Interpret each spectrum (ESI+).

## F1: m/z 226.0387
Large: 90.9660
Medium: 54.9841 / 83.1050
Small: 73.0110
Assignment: Best ion formula, uncertain: C7H16NOS3+. (p = 0.69). RT = 352 s.
Peaks: m/z 90.9660 C2H3S2+ loss of C5H13NOS

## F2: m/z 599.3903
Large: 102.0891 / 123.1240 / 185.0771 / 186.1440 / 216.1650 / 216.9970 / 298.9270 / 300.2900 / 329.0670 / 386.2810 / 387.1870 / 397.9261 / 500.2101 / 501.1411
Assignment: Not annotated. RT = 352 s

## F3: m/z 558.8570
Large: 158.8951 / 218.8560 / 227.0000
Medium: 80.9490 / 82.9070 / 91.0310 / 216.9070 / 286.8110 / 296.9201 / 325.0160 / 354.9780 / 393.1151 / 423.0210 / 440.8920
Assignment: Reads as inorganic or metal-containing ion. (p = 0.65). RT = 353 s

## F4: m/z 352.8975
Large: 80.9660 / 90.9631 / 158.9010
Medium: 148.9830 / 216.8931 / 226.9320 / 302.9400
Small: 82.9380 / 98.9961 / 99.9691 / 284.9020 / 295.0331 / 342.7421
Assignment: Reads as inorganic or metal-containing ion. A better scan would help confirm this. (p = 0.78). RT = 354 s

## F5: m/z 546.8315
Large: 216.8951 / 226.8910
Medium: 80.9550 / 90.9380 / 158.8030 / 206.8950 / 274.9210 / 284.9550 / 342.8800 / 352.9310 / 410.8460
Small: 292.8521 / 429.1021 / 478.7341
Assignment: Reads as inorganic or metal-containing ion. (p = 0.65). RT = 354 s

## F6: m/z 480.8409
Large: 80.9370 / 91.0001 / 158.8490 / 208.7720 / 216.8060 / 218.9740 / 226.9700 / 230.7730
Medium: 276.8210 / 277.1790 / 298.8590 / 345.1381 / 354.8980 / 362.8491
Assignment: Reads as inorganic or metal-containing ion. (p = 0.65). RT = 354 s

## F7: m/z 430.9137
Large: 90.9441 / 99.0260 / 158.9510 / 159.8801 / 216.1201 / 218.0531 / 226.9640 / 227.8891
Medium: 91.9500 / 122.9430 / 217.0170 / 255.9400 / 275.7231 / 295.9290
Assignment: Reads as inorganic or metal-containing ion. (p = 0.65). RT = 354 s

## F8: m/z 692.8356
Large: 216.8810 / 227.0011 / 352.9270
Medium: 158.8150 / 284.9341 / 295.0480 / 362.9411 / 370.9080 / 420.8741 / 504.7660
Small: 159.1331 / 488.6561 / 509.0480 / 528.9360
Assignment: Reads as inorganic or metal-containing ion. (p = 0.65). RT = 354 s

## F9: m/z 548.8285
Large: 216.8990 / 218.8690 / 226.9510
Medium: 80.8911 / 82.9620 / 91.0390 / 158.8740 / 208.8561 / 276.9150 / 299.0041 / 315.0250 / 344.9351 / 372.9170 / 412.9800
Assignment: Reads as inorganic or metal-containing ion. (p = 0.65). RT = 354 s

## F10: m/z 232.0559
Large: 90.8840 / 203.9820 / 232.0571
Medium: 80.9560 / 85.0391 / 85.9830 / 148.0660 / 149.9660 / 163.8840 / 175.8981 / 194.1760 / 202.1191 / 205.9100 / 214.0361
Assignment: Unassigned. RT = 354 s

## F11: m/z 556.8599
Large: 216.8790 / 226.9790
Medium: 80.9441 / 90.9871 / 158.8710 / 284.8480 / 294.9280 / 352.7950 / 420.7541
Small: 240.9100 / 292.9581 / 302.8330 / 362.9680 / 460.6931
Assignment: Reads as inorganic or metal-containing ion. (p = 0.65). RT = 355 s

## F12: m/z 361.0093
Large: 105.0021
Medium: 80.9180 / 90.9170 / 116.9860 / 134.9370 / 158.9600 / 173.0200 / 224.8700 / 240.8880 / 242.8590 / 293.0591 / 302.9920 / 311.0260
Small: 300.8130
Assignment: Reads as inorganic or metal-containing ion. A better scan would help confirm this. (p = 0.78). RT = 355 s

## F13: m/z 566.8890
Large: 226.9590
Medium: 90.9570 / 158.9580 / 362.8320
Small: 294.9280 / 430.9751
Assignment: Reads as inorganic or metal-containing ion. (p = 0.65). RT = 356 s

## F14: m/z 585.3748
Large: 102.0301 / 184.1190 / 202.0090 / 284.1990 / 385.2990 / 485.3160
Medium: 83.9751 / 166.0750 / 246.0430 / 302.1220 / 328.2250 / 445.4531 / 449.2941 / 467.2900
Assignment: Best ion formula, uncertain: C30H53N2O9+. A better scan would help confirm this. RT = 356 s

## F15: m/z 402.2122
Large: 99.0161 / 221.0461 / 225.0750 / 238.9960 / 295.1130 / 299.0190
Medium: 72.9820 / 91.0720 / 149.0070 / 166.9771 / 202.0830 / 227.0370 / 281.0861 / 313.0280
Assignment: Reads as siloxane background ion. A better scan would help confirm this. (p = 0.93). RT = 356 s

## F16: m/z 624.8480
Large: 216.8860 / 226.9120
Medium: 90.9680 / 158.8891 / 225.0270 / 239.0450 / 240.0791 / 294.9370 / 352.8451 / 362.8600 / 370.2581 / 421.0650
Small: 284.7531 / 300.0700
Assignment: Reads as inorganic or metal-containing ion. (p = 0.65). RT = 356 s

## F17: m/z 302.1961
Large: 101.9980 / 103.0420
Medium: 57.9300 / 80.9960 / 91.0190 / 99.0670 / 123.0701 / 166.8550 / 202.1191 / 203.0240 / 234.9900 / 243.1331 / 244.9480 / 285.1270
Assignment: Best ion formula, uncertain: C15H28NO5+. RT = 356 s

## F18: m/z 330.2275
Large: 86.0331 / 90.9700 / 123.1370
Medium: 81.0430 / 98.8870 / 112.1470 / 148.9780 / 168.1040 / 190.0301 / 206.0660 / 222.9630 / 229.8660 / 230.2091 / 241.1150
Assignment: Best ion formula, uncertain: C17H32NO5+. Much of the strong signal is not assigned to this ion. RT = 356 s

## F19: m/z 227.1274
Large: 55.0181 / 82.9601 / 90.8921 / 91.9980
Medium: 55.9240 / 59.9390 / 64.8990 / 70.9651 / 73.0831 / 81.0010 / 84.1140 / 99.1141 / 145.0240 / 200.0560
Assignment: Best ion formula, uncertain: C12H19O4+. A better scan would help confirm this. Much of the strong signal is not assigned to this ion. RT = 357 s

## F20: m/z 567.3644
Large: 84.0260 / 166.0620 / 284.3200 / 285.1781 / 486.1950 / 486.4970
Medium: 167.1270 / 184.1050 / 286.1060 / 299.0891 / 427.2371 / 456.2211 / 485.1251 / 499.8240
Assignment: Best ion formula, uncertain: C30H51N2O8+. Another ion of the same compound would help confirm this. Much of the strong signal is not assigned to this ion. RT = 357 s

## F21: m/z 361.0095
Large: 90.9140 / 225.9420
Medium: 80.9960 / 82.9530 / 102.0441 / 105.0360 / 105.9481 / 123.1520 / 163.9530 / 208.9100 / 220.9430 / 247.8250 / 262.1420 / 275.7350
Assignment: Reads as inorganic or metal-containing ion. A better scan would help confirm this. (p = 0.78). RT = 357 s

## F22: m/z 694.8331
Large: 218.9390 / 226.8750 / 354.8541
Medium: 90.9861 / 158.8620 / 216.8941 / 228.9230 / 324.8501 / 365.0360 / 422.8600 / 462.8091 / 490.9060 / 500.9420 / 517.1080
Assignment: Reads as inorganic or metal-containing ion. (p = 0.65). RT = 357 s

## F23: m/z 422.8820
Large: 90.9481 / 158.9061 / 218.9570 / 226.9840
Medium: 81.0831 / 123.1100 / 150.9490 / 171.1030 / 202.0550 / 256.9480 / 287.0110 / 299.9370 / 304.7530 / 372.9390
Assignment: Reads as inorganic or metal-containing ion. (p = 0.65). RT = 357 s

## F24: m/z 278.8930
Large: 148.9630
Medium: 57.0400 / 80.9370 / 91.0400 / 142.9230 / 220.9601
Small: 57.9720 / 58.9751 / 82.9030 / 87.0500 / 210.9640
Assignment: Reads as inorganic or metal-containing ion. (p = 0.65). RT = 357 s

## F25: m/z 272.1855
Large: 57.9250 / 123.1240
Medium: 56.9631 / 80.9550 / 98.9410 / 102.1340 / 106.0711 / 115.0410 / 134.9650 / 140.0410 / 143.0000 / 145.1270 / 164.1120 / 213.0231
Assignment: Unassigned. RT = 357 s

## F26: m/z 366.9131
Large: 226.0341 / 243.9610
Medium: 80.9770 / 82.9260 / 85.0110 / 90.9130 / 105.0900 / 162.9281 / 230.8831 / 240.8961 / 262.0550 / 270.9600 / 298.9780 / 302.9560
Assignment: Reads as inorganic or metal-containing ion. (p = 0.65). RT = 358 s

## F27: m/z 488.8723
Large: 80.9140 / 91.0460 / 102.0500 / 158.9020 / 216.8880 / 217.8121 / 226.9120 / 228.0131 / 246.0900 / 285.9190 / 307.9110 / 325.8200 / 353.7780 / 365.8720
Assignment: Reads as inorganic or metal-containing ion. (p = 0.65). RT = 358 s

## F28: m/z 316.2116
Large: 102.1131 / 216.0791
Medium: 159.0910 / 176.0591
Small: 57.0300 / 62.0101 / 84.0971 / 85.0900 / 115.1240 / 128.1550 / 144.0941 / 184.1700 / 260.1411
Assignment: Best ion formula, uncertain: C16H30NO5+. A better scan would help confirm this. Much of the strong signal is not assigned to this ion. RT = 358 s

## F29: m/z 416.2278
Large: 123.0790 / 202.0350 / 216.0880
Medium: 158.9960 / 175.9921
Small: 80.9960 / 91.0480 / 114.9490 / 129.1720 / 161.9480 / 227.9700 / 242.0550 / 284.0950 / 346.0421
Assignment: Best ion formula, uncertain: C20H34NO8+. A better scan would help confirm this. RT = 359 s

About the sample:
Sample origin: Homo sapiens
Mass spectrometer: Orbitrap Eclipse
Method: MS/MS in quadrupole linear ion trap
Material: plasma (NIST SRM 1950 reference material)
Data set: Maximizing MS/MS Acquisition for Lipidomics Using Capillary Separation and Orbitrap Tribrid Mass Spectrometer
